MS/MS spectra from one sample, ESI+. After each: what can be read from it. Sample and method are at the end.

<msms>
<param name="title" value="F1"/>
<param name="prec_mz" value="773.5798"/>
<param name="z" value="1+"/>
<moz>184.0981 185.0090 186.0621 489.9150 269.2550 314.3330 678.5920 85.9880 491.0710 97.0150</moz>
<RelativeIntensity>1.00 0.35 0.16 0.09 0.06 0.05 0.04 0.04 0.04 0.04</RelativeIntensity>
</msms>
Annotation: Ion formula probably C42H82N2O8P+. RT = 24.1 min

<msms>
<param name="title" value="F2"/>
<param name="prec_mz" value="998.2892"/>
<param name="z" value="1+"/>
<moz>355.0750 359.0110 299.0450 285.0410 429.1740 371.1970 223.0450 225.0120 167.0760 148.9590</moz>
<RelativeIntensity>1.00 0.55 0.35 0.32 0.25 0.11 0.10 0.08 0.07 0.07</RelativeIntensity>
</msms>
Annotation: Reads as siloxane background ion. This scan alone may not settle the call. Estimated probability 0.93. RT = 24.2 min

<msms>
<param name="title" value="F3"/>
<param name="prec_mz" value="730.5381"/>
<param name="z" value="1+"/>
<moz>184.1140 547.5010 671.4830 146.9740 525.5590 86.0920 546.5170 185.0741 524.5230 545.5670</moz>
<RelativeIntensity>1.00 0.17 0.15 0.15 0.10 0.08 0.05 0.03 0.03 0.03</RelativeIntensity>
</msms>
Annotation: Composition C40H77NO8P+; not identified further. This scan alone may not settle the call. Some main peaks are unassigned, so the spectrum may be mixed. RT = 24.2 min

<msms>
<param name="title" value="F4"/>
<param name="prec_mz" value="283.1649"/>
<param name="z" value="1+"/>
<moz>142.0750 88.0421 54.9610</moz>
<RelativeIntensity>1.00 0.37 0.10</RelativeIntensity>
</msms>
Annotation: Ion formula probably C14H23N2O4+. This scan alone may not settle the call. RT = 24.2 min

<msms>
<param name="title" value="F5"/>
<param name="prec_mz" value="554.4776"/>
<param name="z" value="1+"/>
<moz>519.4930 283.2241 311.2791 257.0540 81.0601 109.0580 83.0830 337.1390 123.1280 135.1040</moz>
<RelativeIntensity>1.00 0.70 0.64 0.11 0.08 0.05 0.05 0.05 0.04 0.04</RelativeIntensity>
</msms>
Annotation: Ion formula probably C33H64NO5+. RT = 24.2 min

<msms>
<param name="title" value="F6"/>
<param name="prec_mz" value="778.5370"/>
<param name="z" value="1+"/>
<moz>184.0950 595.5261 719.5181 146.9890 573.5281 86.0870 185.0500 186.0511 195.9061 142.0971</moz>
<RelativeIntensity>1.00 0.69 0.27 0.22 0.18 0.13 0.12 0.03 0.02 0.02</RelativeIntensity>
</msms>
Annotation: Ion formula probably C42H78NNaO8P+. This scan alone may not settle the call. RT = 24.2 min

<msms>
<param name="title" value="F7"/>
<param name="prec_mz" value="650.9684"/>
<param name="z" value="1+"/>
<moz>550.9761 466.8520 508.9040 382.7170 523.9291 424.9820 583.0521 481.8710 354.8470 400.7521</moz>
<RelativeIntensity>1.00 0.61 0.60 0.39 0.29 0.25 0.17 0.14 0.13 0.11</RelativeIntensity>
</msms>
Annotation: Reads as inorganic or metal-containing ion. Estimated probability 0.65. RT = 24.2 min

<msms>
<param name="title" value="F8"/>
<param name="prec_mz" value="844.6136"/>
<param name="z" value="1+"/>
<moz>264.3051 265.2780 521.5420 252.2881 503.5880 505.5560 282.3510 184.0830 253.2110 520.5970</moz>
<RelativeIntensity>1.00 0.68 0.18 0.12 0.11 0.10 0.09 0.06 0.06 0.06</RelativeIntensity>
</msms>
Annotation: Ion formula probably C46H86NO12+. Another ion of the same compound would help confirm this. Some main peaks are unassigned, so the spectrum may be mixed. RT = 24.2 min

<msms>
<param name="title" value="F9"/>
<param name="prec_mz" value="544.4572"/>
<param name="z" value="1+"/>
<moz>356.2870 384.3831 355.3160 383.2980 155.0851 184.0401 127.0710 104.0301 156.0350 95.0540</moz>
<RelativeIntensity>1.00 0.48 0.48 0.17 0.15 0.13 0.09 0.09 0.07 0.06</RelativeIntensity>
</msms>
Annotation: Composition C31H62NO6+; not identified further. This scan alone may not settle the call. Some main peaks are unassigned, so the spectrum may be mixed. RT = 24.3 min

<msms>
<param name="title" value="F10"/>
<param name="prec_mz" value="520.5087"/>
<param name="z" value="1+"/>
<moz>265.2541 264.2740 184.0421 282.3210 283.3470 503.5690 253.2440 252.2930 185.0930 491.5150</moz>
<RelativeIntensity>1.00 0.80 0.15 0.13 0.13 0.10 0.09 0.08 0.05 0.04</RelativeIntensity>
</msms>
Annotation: Ion formula probably C34H66NO2+. Some main peaks are unassigned, so the spectrum may be mixed. RT = 24.3 min

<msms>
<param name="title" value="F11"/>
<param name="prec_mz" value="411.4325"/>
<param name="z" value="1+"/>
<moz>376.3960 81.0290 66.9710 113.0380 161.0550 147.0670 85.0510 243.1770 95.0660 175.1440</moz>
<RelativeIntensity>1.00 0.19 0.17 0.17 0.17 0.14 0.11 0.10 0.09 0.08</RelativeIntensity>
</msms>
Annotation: Not annotated. RT = 24.3 min

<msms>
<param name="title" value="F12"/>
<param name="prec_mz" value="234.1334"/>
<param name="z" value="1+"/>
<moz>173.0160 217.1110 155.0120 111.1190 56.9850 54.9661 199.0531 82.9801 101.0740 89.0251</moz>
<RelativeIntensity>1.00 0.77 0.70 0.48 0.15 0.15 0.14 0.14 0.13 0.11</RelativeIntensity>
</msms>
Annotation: Ion formula probably C10H20NO5+. This scan alone may not settle the call. Some main peaks are unassigned, so the spectrum may be mixed. RT = 24.3 min

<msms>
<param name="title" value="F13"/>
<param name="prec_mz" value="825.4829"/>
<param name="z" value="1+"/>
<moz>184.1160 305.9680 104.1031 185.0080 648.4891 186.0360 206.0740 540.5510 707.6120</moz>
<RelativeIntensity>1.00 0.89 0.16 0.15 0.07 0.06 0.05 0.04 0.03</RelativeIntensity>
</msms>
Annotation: Ion formula probably C46H75KO8P+. Another ion of the same compound would help confirm this. RT = 24.3 min

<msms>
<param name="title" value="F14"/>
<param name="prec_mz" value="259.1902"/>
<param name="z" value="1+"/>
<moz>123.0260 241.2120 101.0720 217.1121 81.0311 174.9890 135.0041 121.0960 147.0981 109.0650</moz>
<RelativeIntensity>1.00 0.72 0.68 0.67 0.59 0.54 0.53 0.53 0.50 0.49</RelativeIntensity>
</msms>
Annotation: Ion formula probably C14H27O4+. Some main peaks are unassigned, so the spectrum may be mixed. RT = 24.3 min

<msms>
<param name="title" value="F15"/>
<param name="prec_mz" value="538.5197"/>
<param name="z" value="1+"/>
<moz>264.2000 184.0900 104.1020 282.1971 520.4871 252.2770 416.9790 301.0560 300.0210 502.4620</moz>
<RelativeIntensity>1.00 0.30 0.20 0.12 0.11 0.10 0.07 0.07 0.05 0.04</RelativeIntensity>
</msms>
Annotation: Composition C34H68NO3+; not identified further. This scan alone may not settle the call. Some main peaks are unassigned, so the spectrum may be mixed. RT = 24.3 min

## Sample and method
Organism or sample type: Homo sapiens
Acquired on: Orbitrap Eclipse
Method: MS/MS in quadrupole linear ion trap
Material: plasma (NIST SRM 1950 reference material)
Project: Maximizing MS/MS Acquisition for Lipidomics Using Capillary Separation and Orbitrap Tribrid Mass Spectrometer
Tags: lipidomics, nanoLC, tribrid instrument
